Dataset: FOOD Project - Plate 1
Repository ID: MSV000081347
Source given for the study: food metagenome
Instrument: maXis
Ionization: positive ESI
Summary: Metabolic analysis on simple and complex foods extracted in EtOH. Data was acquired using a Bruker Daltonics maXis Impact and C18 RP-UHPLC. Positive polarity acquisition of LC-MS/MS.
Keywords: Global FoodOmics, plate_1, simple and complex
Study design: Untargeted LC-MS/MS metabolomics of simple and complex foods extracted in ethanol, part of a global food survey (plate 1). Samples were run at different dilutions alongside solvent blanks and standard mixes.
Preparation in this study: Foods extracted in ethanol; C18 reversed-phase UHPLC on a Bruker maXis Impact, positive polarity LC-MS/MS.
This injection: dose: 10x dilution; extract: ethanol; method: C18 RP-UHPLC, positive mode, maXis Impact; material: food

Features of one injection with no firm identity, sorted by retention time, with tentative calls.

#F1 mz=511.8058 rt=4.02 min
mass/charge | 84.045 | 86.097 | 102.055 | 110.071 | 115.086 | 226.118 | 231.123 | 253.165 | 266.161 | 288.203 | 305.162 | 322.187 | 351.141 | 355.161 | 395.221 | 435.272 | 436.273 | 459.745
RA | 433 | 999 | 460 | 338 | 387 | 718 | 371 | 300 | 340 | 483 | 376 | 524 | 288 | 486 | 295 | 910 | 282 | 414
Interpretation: Low-mass fragments fit 115.086 C5H11N2O+, 102.055 C4H8NO2+, 86.097 C5H12N+, 84.045 C4H6NO+. Formula: undetermined. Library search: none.

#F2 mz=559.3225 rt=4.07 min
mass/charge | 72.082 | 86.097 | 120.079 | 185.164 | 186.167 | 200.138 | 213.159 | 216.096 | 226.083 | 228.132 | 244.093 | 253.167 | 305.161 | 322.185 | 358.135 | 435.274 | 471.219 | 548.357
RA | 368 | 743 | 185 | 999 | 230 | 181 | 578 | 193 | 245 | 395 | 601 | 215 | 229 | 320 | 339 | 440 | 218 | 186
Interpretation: Low-mass fragments fit 86.097 C5H12N+, 72.082 C4H10N+. Formula: undetermined. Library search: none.

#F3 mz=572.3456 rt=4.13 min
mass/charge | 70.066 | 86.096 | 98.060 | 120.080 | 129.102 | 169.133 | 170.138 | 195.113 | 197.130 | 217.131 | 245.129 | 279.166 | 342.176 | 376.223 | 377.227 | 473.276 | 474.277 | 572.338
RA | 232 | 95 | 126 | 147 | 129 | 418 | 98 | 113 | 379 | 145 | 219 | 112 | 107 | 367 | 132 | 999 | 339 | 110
annotation | C4H8N+ | C5H12N+ | C5H8NO+ | C8H10N+ | C6H13N2O+ | C9H17N2O+ | - | C10H15N2O2+ | C10H17N2O2+ | - | C14H17N2O2+ | C10H23N4O5+ | C14H24N5O5+ | C20H30N3O4+ (loss of C10H16N2O2) | - | C25H37N4O5+ (loss of C5H9NO) | - | precursor
Interpretation: Tentatively CC(C)CC(NC(=O)C(Cc1ccccc1)NC(=O)C1CCCN1C(=O)C1CCCN1C(=O)C(N)C(C)C)C(=O)O or a related isomer (C30H45N5O6, [M+H]+).
Chance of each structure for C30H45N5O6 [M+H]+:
  CC(C)CC(NC(=O)C(Cc1ccccc1)NC(=O)C1CCCN1C(=O)C1CCCN1C(=O)C(N)C(C)C)C(=O)O 0.60
  something else 0.40

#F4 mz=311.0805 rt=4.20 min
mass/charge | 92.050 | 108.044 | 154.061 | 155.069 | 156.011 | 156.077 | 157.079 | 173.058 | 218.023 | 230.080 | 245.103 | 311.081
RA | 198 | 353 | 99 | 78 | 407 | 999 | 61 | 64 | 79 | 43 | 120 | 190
annotation | C6H6N+ (*c1ccc(N)cc1) | C6H6NO+ | C6H8N3O2+ (*Nc1cc(OC)nc(OC)n1) | - | C6H6NO2S+ (*S(=O)(=O)c1ccc(N)cc1) | C6H10N3O2+ (*Nc1cc(OC)nc(OC)n1) | - | - | C6H8N3O4S+ (*S(=O)(=O)Nc1cc(OC)nc(OC)n1) | - | C12H13N4O2+ (loss of H2O2S) | precursor
Interpretation: Likely Sulfadimethoxine, COc1cc(NS(=O)(=O)c2ccc(N)cc2)nc(OC)n1 (C12H14N4O4S, [M+H]+). Class: Benzene and substituted derivatives.
Chance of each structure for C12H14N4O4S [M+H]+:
  Sulfadimethoxine, COc1cc(NS(=O)(=O)c2ccc(N)cc2)nc(OC)n1 0.79
  sulphamoprine, COc1cc(OC)nc(NS(=O)(=O)c2ccc(N)cc2)n1 0.09
  Sulfadoxine, COc1ncnc(NS(=O)(=O)c2ccc(N)cc2)c1OC 0.05
  something else 0.07

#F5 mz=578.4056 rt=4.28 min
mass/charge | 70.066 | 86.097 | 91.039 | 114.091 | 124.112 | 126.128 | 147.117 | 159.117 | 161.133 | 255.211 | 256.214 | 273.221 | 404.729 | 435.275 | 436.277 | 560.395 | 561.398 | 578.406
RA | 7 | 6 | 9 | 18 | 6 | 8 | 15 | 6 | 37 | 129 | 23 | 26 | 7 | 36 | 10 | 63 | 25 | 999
annotation | C4H8N+ | C5H12N+ | C3H7O3+ | C6H12NO+ | C8H14N+ | C8H16N+ | C11H15+ | C12H15+ | C12H17+ | C19H27+ | - | C19H29O+ | - | C25H39O6+ (loss of C8H17NO) | - | C33H54NO6+ (loss of H2O) | - | precursor
Interpretation: [M+H]+ of C33H55NO7; probably CC1CCC2(NC1)OC1CC3C4CCC5CC(OC6OC(CO)C(O)C(O)C6O)CCC5(C)C4CCC3(C)C1C2C or a near isomer.
Chance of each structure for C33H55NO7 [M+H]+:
  CC1CCC2(NC1)OC1CC3C4CCC5CC(OC6OC(CO)C(O)C(O)C6O)CCC5(C)C4CCC3(C)C1C2C 0.71
  something else 0.29

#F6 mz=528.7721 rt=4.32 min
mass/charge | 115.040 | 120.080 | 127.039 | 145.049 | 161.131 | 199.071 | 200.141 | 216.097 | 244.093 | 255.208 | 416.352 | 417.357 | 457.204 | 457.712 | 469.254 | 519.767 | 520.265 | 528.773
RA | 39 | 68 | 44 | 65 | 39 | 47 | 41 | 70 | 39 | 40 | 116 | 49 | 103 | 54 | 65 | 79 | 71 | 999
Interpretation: Low-mass fragments fit 115.040 C5H7O3+. Formula: undetermined. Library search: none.

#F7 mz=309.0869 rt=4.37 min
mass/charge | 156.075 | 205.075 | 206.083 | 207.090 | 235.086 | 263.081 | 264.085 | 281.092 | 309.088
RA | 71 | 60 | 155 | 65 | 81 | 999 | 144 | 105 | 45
annotation | - | C14H9N2+ (loss of C3H4O4) | C14H10N2+• | C14H11N2+ (loss of C3H2O4) | C15H11N2O+ (loss of C2H2O3) | C16H11N2O2+ (loss of CH2O2) | - | C16H13N2O3+ (loss of CO) | precursor
Interpretation: Likely Flazin, O=C(O)c1cc2c([nH]c3ccccc32)c(-c2ccc(CO)o2)n1 (C17H12N2O4, [M+H]+).
Chance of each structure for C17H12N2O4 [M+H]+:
  Flazin, O=C(O)c1cc2c([nH]c3ccccc32)c(-c2ccc(CO)o2)n1 0.81
  something else 0.19

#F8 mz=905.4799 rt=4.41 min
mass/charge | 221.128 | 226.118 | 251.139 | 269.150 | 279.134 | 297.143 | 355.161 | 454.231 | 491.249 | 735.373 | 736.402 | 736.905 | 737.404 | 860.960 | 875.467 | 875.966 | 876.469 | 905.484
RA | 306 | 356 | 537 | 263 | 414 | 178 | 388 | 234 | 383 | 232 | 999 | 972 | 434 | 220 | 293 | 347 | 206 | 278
annotation | C12H17N2O2+ | C10H16N3O3+ | C13H19N2O3+ | - | - | - | - | - | - | - | - | - | - | - | C45H63N8O10+ (loss of CH2O) | - | - | precursor
Interpretation: [M+H]+ of C46H64N8O11; probably CC(NC(=O)C(N)C(C)C)C(=O)N1CCCC1C(=O)NC(Cc1ccccc1)C(=O)N1CCCC1C(=O)NC(CCC(=O)O)C(=O)NC(C(=O)NC(Cc1ccccc1)C(=O)O)C(C)C or a near isomer. Class: Carboxylic acids and derivatives. A better scan would help confirm this.
Chance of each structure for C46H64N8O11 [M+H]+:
  CC(NC(=O)C(N)C(C)C)C(=O)N1CCCC1C(=O)NC(Cc1ccccc1)C(=O)N1CCCC1C(=O)NC(CCC(=O)O)C(=O)NC(C(=O)NC(Cc1ccccc1)C(=O)O)C(C)C 0.73
  something else 0.27

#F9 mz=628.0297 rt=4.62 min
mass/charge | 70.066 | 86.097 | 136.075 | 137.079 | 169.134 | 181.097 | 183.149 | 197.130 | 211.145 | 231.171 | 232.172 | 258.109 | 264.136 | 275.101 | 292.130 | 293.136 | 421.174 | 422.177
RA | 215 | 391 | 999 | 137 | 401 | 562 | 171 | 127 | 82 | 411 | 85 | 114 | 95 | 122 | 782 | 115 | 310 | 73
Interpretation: Low-mass fragments fit 169.134 C9H17N2O+, 86.097 C5H12N+, 70.066 C4H8N+. Formula: undetermined. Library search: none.

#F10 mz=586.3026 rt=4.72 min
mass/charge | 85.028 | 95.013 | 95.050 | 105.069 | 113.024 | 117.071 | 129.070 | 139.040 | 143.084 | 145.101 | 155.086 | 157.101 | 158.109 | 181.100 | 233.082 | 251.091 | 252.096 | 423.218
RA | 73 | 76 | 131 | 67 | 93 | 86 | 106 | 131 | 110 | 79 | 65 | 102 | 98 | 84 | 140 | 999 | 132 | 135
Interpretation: Low-mass fragments fit 157.101 C12H13+, 155.086 C12H11+, 145.101 C11H13+, 129.070 C10H9+, 117.071 C9H9+, 113.024 C5H5O3+, 105.069 C8H9+, 95.050 C6H7O+, 95.013 C5H3O2+. Formula candidates: C32H44NO9+, score 0.30. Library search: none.

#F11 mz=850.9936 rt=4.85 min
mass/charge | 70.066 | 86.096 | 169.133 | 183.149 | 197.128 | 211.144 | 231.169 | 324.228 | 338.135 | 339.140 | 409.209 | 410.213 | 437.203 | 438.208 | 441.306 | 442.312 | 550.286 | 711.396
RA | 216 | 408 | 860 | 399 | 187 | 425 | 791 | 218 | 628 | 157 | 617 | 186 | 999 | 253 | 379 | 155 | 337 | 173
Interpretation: Low-mass fragments fit 86.096 C5H12N+, 70.066 C4H8N+. Formula: undetermined. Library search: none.

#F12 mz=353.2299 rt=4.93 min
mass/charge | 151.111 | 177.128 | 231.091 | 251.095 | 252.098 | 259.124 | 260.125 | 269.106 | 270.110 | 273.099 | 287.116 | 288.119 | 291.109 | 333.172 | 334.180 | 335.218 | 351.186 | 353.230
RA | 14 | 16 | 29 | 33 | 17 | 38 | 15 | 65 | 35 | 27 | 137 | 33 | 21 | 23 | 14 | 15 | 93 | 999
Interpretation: Losses from the precursor: H2O to 335.218. Formula: undetermined. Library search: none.

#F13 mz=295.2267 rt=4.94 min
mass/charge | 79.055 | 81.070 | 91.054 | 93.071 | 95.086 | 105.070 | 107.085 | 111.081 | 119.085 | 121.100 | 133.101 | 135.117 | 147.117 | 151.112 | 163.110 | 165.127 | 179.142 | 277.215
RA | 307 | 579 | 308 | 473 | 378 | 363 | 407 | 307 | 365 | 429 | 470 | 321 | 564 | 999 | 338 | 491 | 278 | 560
annotation | C6H7+ | C6H9+ | C7H7+ | C7H9+ | C7H11+ | C8H9+ (loss of C10H22O3) | C8H11+ (loss of C10H20O3) | C7H11O+ (loss of C11H20O2) | C9H11+ (loss of C9H20O3) | C9H13+ (loss of C9H18O3) | C10H13+ (loss of C8H18O3) | C10H15+ (loss of C8H16O3) | C11H15+ (loss of C7H16O3) | C10H15O+ (loss of C8H16O2) | C11H15O+ (loss of C7H16O2) | C11H17O+ (loss of C7H14O2) | C12H19O+ (loss of C6H12O2) | C18H29O2+ (loss of H2O)
Interpretation: Ion C18H31O3+, likely [M+H]+ of C18H30O3; structure open. Class: Fatty Acyls. A better scan would help confirm this.

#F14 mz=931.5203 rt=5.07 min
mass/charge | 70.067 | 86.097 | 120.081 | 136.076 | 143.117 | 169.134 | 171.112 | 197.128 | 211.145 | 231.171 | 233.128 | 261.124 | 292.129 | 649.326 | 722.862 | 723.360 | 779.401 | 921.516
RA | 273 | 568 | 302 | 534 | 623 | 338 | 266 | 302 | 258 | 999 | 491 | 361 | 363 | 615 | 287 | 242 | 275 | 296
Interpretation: Low-mass fragments fit 169.134 C9H17N2O+, 136.076 C8H10NO+, 120.081 C8H10N+, 86.097 C5H12N+. Formula: undetermined. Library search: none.

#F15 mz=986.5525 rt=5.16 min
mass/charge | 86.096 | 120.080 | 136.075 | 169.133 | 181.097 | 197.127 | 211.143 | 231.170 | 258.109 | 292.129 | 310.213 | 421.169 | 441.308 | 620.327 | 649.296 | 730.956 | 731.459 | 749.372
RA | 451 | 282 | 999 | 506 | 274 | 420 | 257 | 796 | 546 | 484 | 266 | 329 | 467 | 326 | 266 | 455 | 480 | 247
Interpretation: Low-mass fragments fit 120.080 C8H10N+, 86.096 C5H12N+. Formula: undetermined. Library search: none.

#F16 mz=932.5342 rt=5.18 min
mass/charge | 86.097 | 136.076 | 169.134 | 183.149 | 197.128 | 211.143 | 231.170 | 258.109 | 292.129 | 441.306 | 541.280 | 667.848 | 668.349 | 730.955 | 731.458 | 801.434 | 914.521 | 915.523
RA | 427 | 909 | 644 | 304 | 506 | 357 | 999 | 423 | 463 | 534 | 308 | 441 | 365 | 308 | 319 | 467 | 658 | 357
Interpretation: Losses from the precursor: H2O to 914.521. Low-mass fragments fit 86.097 C5H12N+. Formula: undetermined. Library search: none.

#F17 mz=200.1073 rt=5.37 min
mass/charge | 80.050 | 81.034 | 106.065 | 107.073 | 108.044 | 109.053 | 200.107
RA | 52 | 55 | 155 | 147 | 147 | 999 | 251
annotation | C5H6N+ (loss of C8H8O) | C5H5O+ (loss of C8H9N) | C7H8N+ (loss of C6H6O) | C7H9N+• | C6H6NO+ (loss of C7H8) | C6H7NO+• | precursor
Interpretation: Tentatively 3-(4-methylanilino)phenol, Cc1ccc(Nc2cccc(O)c2)cc1 or a related isomer (C13H13NO, [M+H]+).

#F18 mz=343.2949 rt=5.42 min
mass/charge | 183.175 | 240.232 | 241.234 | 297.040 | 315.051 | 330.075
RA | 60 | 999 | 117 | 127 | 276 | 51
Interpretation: Formula candidates: C19H39N2O3+, score 0.30. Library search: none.

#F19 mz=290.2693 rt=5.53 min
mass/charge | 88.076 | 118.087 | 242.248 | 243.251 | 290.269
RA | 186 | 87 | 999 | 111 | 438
annotation | C4H10NO+ | C5H12NO2+ (loss of C11H24O) | C15H32NO+ (loss of CH4O2) | - | precursor
Interpretation: Tentative composition C16H36NO3+.
Chance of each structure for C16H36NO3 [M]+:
  dodecyl-hydroxy-bis(2-hydroxyethyl)azanium, CCCCCCCCCCCC[N+](O)(CCO)CCO 0.43
  something else 0.57

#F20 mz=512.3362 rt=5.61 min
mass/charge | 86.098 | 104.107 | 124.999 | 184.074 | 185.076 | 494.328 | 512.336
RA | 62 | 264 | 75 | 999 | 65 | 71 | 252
annotation | C5H12N+ | C5H14NO+ | C2H6O4P+ | C5H15NO4P+ | - | C24H49NO7P+ (loss of H2O) | precursor
Interpretation: Tentatively the lipid LPC 16:0;O (C24H50NO8P, [M+H]+).

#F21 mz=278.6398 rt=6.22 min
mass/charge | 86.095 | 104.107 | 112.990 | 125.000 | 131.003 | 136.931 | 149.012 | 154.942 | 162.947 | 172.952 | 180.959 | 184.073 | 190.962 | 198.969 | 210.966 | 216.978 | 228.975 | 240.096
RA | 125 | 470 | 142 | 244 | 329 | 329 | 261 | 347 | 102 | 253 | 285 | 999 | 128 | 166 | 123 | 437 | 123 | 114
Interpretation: Formula: undetermined. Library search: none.

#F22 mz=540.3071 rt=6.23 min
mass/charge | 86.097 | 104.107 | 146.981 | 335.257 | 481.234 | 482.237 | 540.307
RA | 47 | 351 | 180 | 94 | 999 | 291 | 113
annotation | C5H12N+ | C5H14NO+ | C2H5NaO4P+ | - | C23H39NaO7P+ (loss of C3H9N) | - | precursor
Interpretation: Ion C26H48NNaO7P+, likely [M+Na]+ of C26H48NO7P; structure open.

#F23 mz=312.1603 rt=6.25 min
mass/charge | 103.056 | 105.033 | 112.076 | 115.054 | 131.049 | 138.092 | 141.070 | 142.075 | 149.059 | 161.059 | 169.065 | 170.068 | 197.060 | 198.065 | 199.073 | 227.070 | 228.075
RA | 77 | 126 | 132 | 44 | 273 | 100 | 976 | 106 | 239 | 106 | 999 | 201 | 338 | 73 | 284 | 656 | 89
annotation | - | C7H5O+ | C6H10NO+ (*C(=O)N1CCCCC1) | C9H7+ (loss of C10H15NO3) | C9H7O+ (loss of C10H15NO2) | C8H12NO+ (*C=CC(=O)N1CCCCC1) | C11H9+ (loss of C8H13NO3) | - | C9H9O2+ (*C=Cc1ccc2c(c1)OCO2) | C10H9O2+ (loss of C9H13NO) | C12H9O+ (loss of C7H13NO2) | - | C13H9O2+ (loss of C6H13NO) | - | - | C14H11O3+ (*C(=O)C=CC=CC=Cc1ccc2c(c1)OCO2) | -
Interpretation: Likely Piperettine, O=C(C=CC=CC=Cc1ccc2c(c1)OCO2)N1CCCCC1 (C19H21NO3, [M+H]+).
Chance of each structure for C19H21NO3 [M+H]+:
  Piperettine, O=C(C=CC=CC=Cc1ccc2c(c1)OCO2)N1CCCCC1 0.71
  something else 0.29

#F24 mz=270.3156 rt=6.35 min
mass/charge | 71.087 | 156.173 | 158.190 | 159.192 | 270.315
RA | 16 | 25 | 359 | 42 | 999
annotation | C5H11+ (*CCCCC) | - | C10H24N+ (loss of C8H16) | - | precursor
Interpretation: Likely Dimethyldioctylammonium, CCCCCCCC[N+](C)(C)CCCCCCCC (C18H40N, [M]+).
Chance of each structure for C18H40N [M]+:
  Dimethyldioctylammonium, CCCCCCCC[N+](C)(C)CCCCCCCC 0.83
  something else 0.17

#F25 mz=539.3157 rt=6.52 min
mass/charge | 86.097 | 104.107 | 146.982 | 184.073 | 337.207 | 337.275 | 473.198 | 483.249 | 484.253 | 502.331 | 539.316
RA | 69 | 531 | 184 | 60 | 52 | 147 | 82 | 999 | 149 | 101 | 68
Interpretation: Low-mass fragments fit 104.107 C5H14NO+, 86.097 C5H12N+. Formula: undetermined. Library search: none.
